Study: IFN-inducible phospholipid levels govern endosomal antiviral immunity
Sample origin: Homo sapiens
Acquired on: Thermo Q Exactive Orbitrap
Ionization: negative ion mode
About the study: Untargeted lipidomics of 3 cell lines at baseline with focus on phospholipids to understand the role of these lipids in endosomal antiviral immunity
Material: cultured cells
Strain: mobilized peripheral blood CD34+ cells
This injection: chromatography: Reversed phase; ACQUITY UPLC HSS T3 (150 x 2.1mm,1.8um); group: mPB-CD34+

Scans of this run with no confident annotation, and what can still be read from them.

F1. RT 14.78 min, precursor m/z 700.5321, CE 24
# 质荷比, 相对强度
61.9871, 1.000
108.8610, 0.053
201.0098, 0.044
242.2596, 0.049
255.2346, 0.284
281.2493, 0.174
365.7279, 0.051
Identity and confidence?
The ion is C39H75NO7P-. This scan alone may not settle the call. The spectrum may be mixed.

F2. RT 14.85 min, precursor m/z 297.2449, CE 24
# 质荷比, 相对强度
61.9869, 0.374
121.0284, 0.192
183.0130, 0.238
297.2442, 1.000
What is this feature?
Ion formula probably C18H33O3-. The spectrum may be mixed.

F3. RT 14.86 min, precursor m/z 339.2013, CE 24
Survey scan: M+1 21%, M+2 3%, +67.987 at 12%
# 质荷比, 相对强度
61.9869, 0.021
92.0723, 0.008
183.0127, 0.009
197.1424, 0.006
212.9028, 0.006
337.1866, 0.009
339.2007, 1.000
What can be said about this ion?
Ion formula probably C19H31O3S-. This scan alone may not settle the call.
